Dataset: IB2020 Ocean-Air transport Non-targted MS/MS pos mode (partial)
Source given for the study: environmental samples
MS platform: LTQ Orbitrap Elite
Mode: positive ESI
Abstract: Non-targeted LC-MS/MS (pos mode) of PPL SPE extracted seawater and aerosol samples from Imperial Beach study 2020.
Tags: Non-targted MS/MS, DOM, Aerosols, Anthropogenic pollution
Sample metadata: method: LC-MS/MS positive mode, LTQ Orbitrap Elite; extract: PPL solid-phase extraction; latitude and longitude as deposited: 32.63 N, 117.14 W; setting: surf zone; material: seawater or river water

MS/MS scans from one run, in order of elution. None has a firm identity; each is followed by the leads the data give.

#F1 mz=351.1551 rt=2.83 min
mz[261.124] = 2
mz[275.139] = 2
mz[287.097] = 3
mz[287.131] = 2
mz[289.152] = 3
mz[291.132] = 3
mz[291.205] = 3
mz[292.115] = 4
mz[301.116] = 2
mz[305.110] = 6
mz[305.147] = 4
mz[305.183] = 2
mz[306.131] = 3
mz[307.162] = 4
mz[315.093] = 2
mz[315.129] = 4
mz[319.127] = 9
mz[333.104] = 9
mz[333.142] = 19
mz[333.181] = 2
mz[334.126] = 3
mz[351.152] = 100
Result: Best ion formula, uncertain: C17H23N2O6+.

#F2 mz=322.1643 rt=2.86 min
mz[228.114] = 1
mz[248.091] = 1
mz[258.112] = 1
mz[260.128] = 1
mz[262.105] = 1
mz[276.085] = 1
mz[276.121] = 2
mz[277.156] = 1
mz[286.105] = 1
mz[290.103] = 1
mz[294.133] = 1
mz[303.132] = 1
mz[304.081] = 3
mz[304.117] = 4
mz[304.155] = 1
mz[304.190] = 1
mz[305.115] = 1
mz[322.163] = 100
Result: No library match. No formula scored well. Losses from the precursor: C2H4 to 294.133, C2H6O to 276.121.

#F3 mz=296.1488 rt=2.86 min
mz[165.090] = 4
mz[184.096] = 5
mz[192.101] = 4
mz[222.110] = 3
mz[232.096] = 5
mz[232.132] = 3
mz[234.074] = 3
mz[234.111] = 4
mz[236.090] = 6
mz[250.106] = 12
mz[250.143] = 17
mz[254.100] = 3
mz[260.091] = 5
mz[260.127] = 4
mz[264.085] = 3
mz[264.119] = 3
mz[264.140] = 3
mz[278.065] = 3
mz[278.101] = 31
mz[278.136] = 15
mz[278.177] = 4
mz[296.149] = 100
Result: C15H22NO5+; most likely C15H21NO5 as [M+H]+. No structure assigned.

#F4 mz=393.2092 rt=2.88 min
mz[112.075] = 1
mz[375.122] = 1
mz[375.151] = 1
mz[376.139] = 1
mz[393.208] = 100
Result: Best ion formula, uncertain: C16H34NaO9+. This ion alone may not settle the call.

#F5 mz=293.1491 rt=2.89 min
mz[124.075] = 1
mz[138.090] = 1
mz[230.079] = 1
mz[230.115] = 1
mz[232.132] = 1
mz[247.105] = 1
mz[247.145] = 1
mz[248.092] = 1
mz[248.126] = 2 (C14H18NO3+ (loss of CH3NO))
mz[249.124] = 1
mz[249.160] = 1
mz[258.110] = 1
mz[261.085] = 1
mz[261.122] = 6 (C14H17N2O3+ (loss of CH4O))
mz[265.121] = 1
mz[275.064] = 1
mz[275.102] = 4
mz[275.137] = 24 (C15H19N2O3+ (loss of H2O))
mz[276.085] = 1
mz[276.122] = 2 (C15H18NO4+ (loss of NH3))
mz[293.148] = 100 (precursor)
Result: Tentatively Epiderstatin, CC1CC(C)C(O)=NC1=CC(=O)CC1CC(=O)N=C(O)C1 (C15H20N2O4, [M+H]+).
Chance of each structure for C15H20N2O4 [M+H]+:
Epiderstatin, CC1CC(C)C(O)=NC1=CC(=O)CC1CC(=O)N=C(O)C1 57%
CC1(C)CC(=N)C(=C(O)CC2CC(=O)NC(=O)C2)C(=O)C1 3%
not listed 40%

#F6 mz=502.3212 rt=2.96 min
mz[70.065] = 1
mz[86.096] = 1
mz[89.059] = 1 (C4H9O2+)
mz[114.091] = 4 (C6H12NO+)
mz[132.101] = 3 (C6H14NO2+)
mz[176.127] = 1 (C8H18NO3+)
mz[180.101] = 1
mz[184.073] = 1
mz[220.153] = 13 (C10H22NO4+)
mz[264.179] = 15 (C12H26NO5+)
mz[265.183] = 1
mz[308.205] = 13 (C14H30NO6+ (loss of C8H18O5))
mz[309.209] = 1
mz[352.231] = 9 (C16H34NO7+ (loss of C6H14O4))
mz[396.256] = 1
mz[440.282] = 1 (C20H42NO9+ (loss of C2H6O2))
mz[484.166] = 1
mz[502.319] = 100 (precursor)
Result: Best ion formula, uncertain: C22H48NO11+.
Chance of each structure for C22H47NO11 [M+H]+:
OCCOCCOCCOCCNCCOCCOCCOCCOCCOCCOCCO 9%
OCCOCCOCCOCCOCCNCCOCCOCCOCCOCCOCCO 7%
OCCOCCOCCOCCOCCN(CCO)CCOCCOCCOCCOCCO (in silico) 3%
OCCOCCOCCOCCN(CCOCCOCCO)CCOCCOCCOCCO (in silico) 3%
not listed 78%

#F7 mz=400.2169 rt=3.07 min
mz[87.043] = 8 (C4H7O2+)
mz[89.060] = 5 (C4H9O2+)
mz[103.038] = 70 (C4H7O3+)
mz[103.075] = 7 (C5H11O2+)
mz[131.070] = 6 (C6H11O3+)
mz[133.085] = 7 (C6H13O3+)
mz[147.064] = 20 (C6H11O4+)
mz[163.095] = 7 (C7H15O4+)
mz[175.096] = 5 (C8H15O4+)
mz[191.091] = 9 (C8H15O5+)
mz[207.122] = 7 (C9H19O5+ (loss of C7H15NO5))
mz[235.115] = 11
mz[279.142] = 13 (C12H23O7+ (loss of C4H11NO3))
mz[309.154] = 6 (C13H25O8+ (loss of C3H9NO2))
mz[336.141] = 4
mz[337.126] = 4
mz[354.145] = 4
mz[354.190] = 9
mz[364.137] = 6
mz[382.142] = 13
mz[382.190] = 10
mz[400.217] = 100 (precursor)
Result: C16H34NO10+; most likely C16H30O10 as [M+NH4]+. No structure assigned. Class: Carboxylic acids and derivatives.

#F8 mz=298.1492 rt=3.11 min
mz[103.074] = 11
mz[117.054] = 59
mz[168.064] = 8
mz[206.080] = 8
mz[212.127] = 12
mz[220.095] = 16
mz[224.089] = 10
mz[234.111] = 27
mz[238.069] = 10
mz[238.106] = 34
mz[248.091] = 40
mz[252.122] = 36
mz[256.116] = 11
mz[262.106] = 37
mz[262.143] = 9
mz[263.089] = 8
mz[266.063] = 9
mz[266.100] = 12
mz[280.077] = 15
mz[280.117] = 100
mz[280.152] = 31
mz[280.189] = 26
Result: Best ion formula, uncertain: C11H24NO8+.

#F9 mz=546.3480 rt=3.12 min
mz[70.065] = 1
mz[89.059] = 1 (C4H9O2+)
mz[114.091] = 6 (C6H12NO+)
mz[133.085] = 1
mz[176.127] = 11 (C8H18NO3+)
mz[177.132] = 1
mz[184.072] = 1
mz[220.153] = 9 (C10H22NO4+)
mz[221.157] = 1
mz[264.179] = 19 (C12H26NO5+)
mz[265.183] = 2
mz[308.205] = 17 (C14H30NO6+)
mz[309.209] = 2
mz[352.231] = 15 (C16H34NO7+ (loss of C8H18O5))
mz[353.235] = 2
mz[396.257] = 4 (C18H38NO8+ (loss of C6H14O4))
mz[397.258] = 1
mz[440.283] = 4 (C20H42NO9+ (loss of C4H10O3))
mz[441.289] = 1
mz[546.346] = 100 (precursor)
Result: C24H52NO12+; most likely C24H51NO12 as [M+H]+. No structure assigned.
Chance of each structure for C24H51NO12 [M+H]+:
OCCOCCOCCOCCOCCOCCNCCOCCOCCOCCOCCOCCO 10%
OCCOCCOCCOCCNCCOCCOCCOCCOCCOCCOCCOCCO 8%
OCCOCCOCCOCCOCCNCCOCCOCCOCCOCCOCCOCCO 5%
not listed 77%

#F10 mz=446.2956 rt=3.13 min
mz[87.043] = 22 (C4H7O2+)
mz[89.059] = 55 (C4H9O2+)
mz[101.059] = 11 (C5H9O2+)
mz[103.039] = 19 (C4H7O3+)
mz[133.085] = 100 (C6H13O3+)
mz[145.086] = 11 (C7H13O3+)
mz[177.111] = 25 (C8H17O4+)
mz[184.074] = 11
mz[195.123] = 12 (C8H19O5+)
mz[365.122] = 12
mz[382.135] = 12
mz[384.148] = 11
mz[386.167] = 11
mz[400.142] = 23
mz[400.185] = 13
mz[401.238] = 15
mz[402.164] = 13
mz[410.130] = 14
mz[410.173] = 12
mz[414.166] = 10
mz[428.130] = 31
mz[428.184] = 37
Result: C19H44NO10+; most likely C19H40O10 as [M+NH4]+. No structure assigned.
Chance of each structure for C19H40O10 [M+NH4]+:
nonaethylene glycol monomethyl ether, COCCOCCOCCOCCOCCOCCOCCOCCOCCO 17%
OCCOCCOCCOCCCOCCOCCOCCOCCOCCO (in silico) 5%
OCCOCCOCCCOCCOCCOCCOCCOCCOCCO (in silico) 5%
not listed 73%

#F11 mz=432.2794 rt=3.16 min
mz[87.043] = 14 (C4H7O2+)
mz[89.059] = 82 (C4H9O2+)
mz[104.106] = 4
mz[107.069] = 8 (C4H11O3+)
mz[131.069] = 5 (C6H11O3+)
mz[133.085] = 100 (C6H13O3+)
mz[144.064] = 3
mz[175.096] = 5 (C8H15O4+)
mz[177.111] = 23 (C8H17O4+)
mz[184.073] = 4
mz[221.138] = 4
mz[358.133] = 3
mz[368.152] = 3
mz[371.157] = 3
mz[386.124] = 3
mz[386.159] = 5
mz[388.183] = 5
mz[400.186] = 3
mz[414.119] = 5
mz[414.160] = 12
mz[415.186] = 4
mz[415.252] = 5 (C18H39O10+ (loss of NH3))
Result: Likely Nonaethylene glycol, OCCOCCOCCOCCOCCOCCOCCOCCOCCO (C18H38O10, [M+NH4]+). Class: Organooxygen compounds.
Chance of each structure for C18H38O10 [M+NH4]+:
Nonaethylene glycol, OCCOCCOCCOCCOCCOCCOCCOCCOCCO 83%
not listed 17%

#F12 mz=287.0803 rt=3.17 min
mz[97.004] = 3
mz[177.067] = 100 (C7H14O3P+ (loss of C2H7O3P))
mz[287.079] = 35 (precursor)
Result: Likely CCC1(COP(C)(=O)OC)COP(C)(=O)OC1 (C9H20O6P2, [M+H]+). Class: Organooxygen compounds.
Chance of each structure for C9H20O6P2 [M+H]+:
CCC1(COP(C)(=O)OC)COP(C)(=O)OC1 77%
not listed 23%

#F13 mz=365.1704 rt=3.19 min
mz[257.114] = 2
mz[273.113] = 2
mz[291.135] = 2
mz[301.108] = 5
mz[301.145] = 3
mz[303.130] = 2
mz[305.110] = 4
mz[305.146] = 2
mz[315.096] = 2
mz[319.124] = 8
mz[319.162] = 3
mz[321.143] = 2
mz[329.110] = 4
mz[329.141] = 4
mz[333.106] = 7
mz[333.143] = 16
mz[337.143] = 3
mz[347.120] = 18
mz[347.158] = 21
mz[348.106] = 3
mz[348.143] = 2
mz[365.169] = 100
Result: The ion is C18H25N2O6+. A better scan would help confirm this.

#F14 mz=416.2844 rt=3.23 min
mz[87.043] = 3
mz[89.059] = 74 (C4H9O2+)
mz[90.062] = 3
mz[107.070] = 5 (C4H11O3+)
mz[131.070] = 2
mz[133.085] = 100 (C6H13O3+)
mz[134.088] = 6
mz[151.096] = 2
mz[177.111] = 31 (C8H17O4+)
mz[178.115] = 2
mz[221.137] = 3
mz[239.148] = 3
mz[283.174] = 5 (C12H27O7+ (loss of C6H15NO2))
mz[327.200] = 5 (C14H31O8+ (loss of C4H11NO))
mz[371.226] = 18 (C16H35O9+ (loss of C2H7N))
mz[372.229] = 3
Result: C18H42NO9+; most likely C18H38O9 as [M+NH4]+. No structure assigned. Class: Organooxygen compounds.
Chance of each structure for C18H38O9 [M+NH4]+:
3,6,9,12,15,18,21,24-octaoxahexacosan-1-ol, CCOCCOCCOCCOCCOCCOCCOCCOCCO 41%
not listed 59%

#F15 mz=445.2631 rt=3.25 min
mz[68.070] = 5
mz[87.044] = 10 (C4H7O2+)
mz[89.059] = 81 (C4H9O2+)
mz[101.059] = 16 (C5H9O2+)
mz[107.070] = 6 (C4H11O3+)
mz[133.085] = 100 (C6H13O3+)
mz[144.923] = 5
mz[145.085] = 10 (C7H13O3+)
mz[171.818] = 6
mz[177.111] = 10 (C8H17O4+)
mz[225.987] = 5
mz[228.057] = 5
mz[229.085] = 5 (C14H13O3+)
mz[274.950] = 5
mz[331.066] = 6
mz[355.129] = 6
mz[383.921] = 5
mz[385.135] = 5
mz[399.148] = 10
mz[407.020] = 7
mz[427.100] = 20
mz[427.148] = 10
Result: C19H41O11+; most likely C19H40O11 as [M+H]+. No structure assigned. Class: Glycerolipids. A better scan would help confirm this.

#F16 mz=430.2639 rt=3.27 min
mz[87.043] = 20 (C4H7O2+)
mz[89.059] = 58 (C4H9O2+)
mz[90.062] = 4
mz[103.038] = 100 (C4H7O3+)
mz[103.075] = 3
mz[104.042] = 5
mz[107.070] = 7 (C4H11O3+)
mz[121.085] = 3
mz[131.070] = 21 (C6H11O3+)
mz[133.085] = 79 (C6H13O3+)
mz[134.089] = 7
mz[147.065] = 22 (C6H11O4+)
mz[163.096] = 9 (C7H15O4+)
mz[175.096] = 12 (C8H15O4+)
mz[177.111] = 25 (C8H17O4+)
mz[178.115] = 3
mz[191.091] = 6 (C8H15O5+)
mz[207.122] = 8 (C9H19O5+)
mz[219.121] = 3
mz[235.117] = 7 (C10H19O6+ (loss of C8H21NO4))
mz[339.199] = 3
mz[385.207] = 9
Result: Tentatively CCOC(=O)COCCOCCOCCOCCOCCOCCOCCO (C18H36O10, [M+NH4]+). Class: Carboxylic acids and derivatives.
Chance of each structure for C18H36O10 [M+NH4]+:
CCOC(=O)COCCOCCOCCOCCOCCOCCOCCO 68%
COC(=O)CCOCCOCCOCCOCCOCCOCCOCCO 5%
not listed 27%

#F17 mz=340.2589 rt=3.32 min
mz[96.080] = 2
mz[114.091] = 3
mz[209.164] = 16 (C12H21N2O+ (loss of C6H13NO2))
mz[210.167] = 2
mz[226.191] = 3
mz[227.175] = 17 (C12H23N2O2+ (loss of C6H11NO))
mz[228.178] = 2
mz[322.248] = 100 (C18H32N3O2+ (loss of H2O))
mz[323.251] = 20
mz[340.258] = 96 (precursor)
Result: Likely O=C1CCCCCNC(=O)CCCCCNC(=O)CCCCCN1 (C18H33N3O3, [M+H]+). Class: Lactams.
Chance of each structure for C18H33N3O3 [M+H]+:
O=C1CCCCCNC(=O)CCCCCNC(=O)CCCCCN1 75%
not listed 25%

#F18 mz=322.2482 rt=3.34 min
mz[96.080] = 1
mz[113.107] = 3 (C6H13N2+)
mz[114.091] = 10 (C6H12NO+)
mz[208.180] = 2
mz[209.164] = 50 (C12H21N2O+ (loss of C6H11NO))
mz[210.167] = 8
mz[226.191] = 8 (C12H24N3O+ (loss of C6H8O))
mz[227.194] = 1
mz[322.248] = 100 (precursor)
Result: Best ion formula, uncertain: C18H32N3O2+.

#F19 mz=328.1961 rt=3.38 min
mz[59.049] = 2
mz[89.059] = 21 (C4H9O2+)
mz[103.074] = 3
mz[117.054] = 100 (C5H9O3+)
mz[131.070] = 3
mz[133.085] = 20 (C6H13O3+ (loss of C7H17NO5))
mz[161.080] = 9 (C7H13O4+ (loss of C6H17NO4))
mz[177.112] = 6 (C8H17O4+ (loss of C5H13NO4))
mz[264.041] = 2
mz[264.122] = 3
mz[268.116] = 2
mz[282.053] = 3
mz[282.134] = 3
mz[292.116] = 3
mz[296.110] = 3
mz[310.128] = 7
mz[310.204] = 3
mz[311.168] = 8 (C13H27O8+ (loss of NH3))
Result: Likely COC(=O)COCCOCCOCCOCCOCCO (C13H26O8, [M+NH4]+).
Chance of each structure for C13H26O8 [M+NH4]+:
COC(=O)COCCOCCOCCOCCOCCO 72%
not listed 28%

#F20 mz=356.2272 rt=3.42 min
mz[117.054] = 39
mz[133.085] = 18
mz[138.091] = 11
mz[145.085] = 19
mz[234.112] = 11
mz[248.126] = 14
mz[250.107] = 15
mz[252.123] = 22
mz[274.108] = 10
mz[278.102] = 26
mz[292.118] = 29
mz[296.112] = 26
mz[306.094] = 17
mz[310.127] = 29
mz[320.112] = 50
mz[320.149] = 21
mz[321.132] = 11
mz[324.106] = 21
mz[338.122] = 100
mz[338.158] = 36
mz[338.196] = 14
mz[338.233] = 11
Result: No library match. No formula scored well. Low-mass fragments fit 145.085 C7H13O3+, 138.091 C8H12NO+, 133.085 C6H13O3+, 117.054 C5H9O3+. Possible markers: 133.085 (polyethylene glycol unit).

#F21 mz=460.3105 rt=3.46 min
mz[87.043] = 4
mz[89.059] = 75 (C4H9O2+)
mz[90.062] = 3
mz[107.070] = 5 (C4H11O3+)
mz[131.070] = 3
mz[133.085] = 100 (C6H13O3+)
mz[134.089] = 7
mz[177.111] = 28 (C8H17O4+)
mz[178.115] = 2
mz[221.137] = 3
mz[239.148] = 3
mz[283.173] = 2
mz[327.199] = 2
mz[371.225] = 2
mz[415.252] = 8 (C18H39O10+ (loss of C2H7N))
Result: Tentatively PEG-10EO, CCOCCOCCOCCOCCOCCOCCOCCOCCOCCO (C20H42O10, [M+NH4]+). Class: Organooxygen compounds.
Chance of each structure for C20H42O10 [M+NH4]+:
PEG-10EO, CCOCCOCCOCCOCCOCCOCCOCCOCCOCCO 55%
not listed 45%

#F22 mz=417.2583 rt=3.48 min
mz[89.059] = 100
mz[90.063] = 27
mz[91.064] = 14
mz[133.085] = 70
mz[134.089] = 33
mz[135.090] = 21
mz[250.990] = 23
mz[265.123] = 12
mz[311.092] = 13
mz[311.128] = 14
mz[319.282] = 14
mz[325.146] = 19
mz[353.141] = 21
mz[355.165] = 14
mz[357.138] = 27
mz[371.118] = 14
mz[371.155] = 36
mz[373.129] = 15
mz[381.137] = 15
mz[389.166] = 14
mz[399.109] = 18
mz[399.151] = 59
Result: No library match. No formula scored well. Low-mass fragments fit 133.085 C6H13O3+, 89.059 C4H9O2+. Possible markers: 133.085 (polyethylene glycol unit), 89.059 (polyethylene glycol unit).
